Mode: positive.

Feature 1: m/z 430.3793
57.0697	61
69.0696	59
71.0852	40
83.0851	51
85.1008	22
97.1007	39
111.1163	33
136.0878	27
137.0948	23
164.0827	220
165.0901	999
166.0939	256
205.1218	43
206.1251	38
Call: Low-mass fragments fit 165.0901 C10H13O2+, 83.0851 C6H11+, 69.0696 C5H9+, 57.0697 C4H9+. Ranked ion formulas (unconfirmed): C25H53NO2P+ 0.11. RT 13.6 min.

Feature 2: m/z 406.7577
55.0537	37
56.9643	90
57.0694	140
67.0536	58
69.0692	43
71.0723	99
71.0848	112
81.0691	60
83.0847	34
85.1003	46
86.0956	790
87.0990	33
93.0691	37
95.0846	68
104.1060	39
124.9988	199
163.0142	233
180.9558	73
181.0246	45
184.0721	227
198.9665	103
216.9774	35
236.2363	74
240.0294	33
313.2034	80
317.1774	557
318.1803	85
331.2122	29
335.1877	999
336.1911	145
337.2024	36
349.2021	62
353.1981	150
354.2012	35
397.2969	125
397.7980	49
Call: Low-mass fragments fit 95.0846 C7H11+, 86.0956 C5H12N+, 81.0691 C6H9+, 71.0848 C5H11+, 67.0536 C5H7+, 57.0694 C4H9+. RT 14.8 min.

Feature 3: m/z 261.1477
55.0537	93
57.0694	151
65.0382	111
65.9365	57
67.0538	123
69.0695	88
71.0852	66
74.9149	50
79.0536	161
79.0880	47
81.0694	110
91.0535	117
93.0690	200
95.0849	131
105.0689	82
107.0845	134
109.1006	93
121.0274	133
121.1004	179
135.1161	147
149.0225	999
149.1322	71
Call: Tentatively Dibutyl phthalate, CCCCOC(=O)c1ccccc1C(=O)OCCCC or a related isomer (C16H22O4, [M+H-H2O]+). Confidence 0.53. RT 14.5 min.
Peak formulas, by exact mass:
55.0537 C4H7+
57.0694 C4H9+
65.0382 C5H5+
67.0538 C5H7+
69.0695 C5H9+
71.0852 C5H11+
79.0536 C6H7+
81.0694 C6H9+
91.0535 C7H7+
93.0690 C7H9+
95.0849 C7H11+
105.0689 C8H9+
107.0845 C8H11+
109.1006 C8H13+
121.0274 C7H5O2+
121.1004 C9H13+
135.1161 C10H15+
149.0225 C8H5O3+
149.1322 C11H17+
Ranked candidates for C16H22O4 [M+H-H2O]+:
Dibutyl phthalate, CCCCOC(=O)c1ccccc1C(=O)OCCCC 34%
Octyl hydrogen phthalate, CCCCCCCCOC(=O)c1ccccc1C(=O)O 16%
MEHP, CCCCC(CC)COC(=O)c1ccccc1C(=O)O 7%
none of these 43%

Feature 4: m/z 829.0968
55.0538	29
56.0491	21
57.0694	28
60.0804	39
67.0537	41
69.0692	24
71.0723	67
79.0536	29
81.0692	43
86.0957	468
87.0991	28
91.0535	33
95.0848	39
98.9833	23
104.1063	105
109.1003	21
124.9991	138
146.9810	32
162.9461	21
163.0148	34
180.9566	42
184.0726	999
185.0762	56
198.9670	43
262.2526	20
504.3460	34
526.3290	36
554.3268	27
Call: Low-mass fragments fit 104.1063 C5H14NO+, 86.0957 C5H12N+. RT 13.9 min.

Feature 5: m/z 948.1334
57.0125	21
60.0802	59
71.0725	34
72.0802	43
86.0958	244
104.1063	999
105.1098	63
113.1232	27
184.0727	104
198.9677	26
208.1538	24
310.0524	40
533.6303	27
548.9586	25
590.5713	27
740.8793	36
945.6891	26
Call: Low-mass fragments fit 104.1063 C5H14NO+, 86.0958 C5H12N+, 60.0802 C3H10N+. RT 13.8 min.

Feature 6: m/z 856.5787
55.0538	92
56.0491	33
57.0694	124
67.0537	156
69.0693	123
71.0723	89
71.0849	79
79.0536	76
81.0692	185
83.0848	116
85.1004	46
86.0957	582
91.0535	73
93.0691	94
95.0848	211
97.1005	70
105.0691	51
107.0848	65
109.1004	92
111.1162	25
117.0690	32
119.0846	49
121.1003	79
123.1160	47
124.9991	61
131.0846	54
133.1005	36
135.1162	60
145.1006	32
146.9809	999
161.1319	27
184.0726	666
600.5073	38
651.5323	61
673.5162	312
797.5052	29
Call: Ion C48H84NNaO8P+, likely [M+Na]+ of C48H84NO8P; structure open. Confidence 0.88. RT 14.2 min.
Peak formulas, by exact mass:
55.0538 C4H7+
57.0694 C4H9+
67.0537 C5H7+
69.0693 C5H9+
71.0849 C5H11+
79.0536 C6H7+
81.0692 C6H9+
83.0848 C6H11+
85.1004 C6H13+
86.0957 C5H12N+
91.0535 C7H7+
93.0691 C7H9+
95.0848 C7H11+
97.1005 C7H13+
105.0691 C8H9+
107.0848 C8H11+
109.1004 C8H13+
119.0846 C9H11+
121.1003 C9H13+
123.1160 C9H15+
131.0846 C10H11+
135.1162 C10H15+
146.9809 C2H5NaO4P+
673.5162 C45H69O4+

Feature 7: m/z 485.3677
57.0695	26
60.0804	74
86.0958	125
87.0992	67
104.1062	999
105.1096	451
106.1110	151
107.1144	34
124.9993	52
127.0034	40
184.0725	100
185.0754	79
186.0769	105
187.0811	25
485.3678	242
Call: Low-mass fragments fit 104.1062 C5H14NO+, 86.0958 C5H12N+, 60.0804 C3H10N+. RT 13.6 min.

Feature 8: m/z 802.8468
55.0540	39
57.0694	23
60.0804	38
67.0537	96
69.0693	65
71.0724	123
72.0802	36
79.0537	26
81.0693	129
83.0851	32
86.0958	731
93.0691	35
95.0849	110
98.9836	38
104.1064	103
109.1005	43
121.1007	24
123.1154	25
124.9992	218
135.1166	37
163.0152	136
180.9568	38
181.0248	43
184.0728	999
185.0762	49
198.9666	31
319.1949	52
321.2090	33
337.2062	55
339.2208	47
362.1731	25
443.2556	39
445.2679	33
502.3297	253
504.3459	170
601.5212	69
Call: Low-mass fragments fit 104.1064 C5H14NO+, 95.0849 C7H11+, 86.0958 C5H12N+, 81.0693 C6H9+, 69.0693 C5H9+, 67.0537 C5H7+. RT 14.0 min.

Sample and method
Source: Homo sapiens
Mass spectrometer: Orbitrap Fusion Lumos
Sample metadata: method: C18 HSS T3, positive mode; extract: cold ethanol protein precipitation; group: suite 3 material C; material: plasma (NIST RM 8231 suite)
Title: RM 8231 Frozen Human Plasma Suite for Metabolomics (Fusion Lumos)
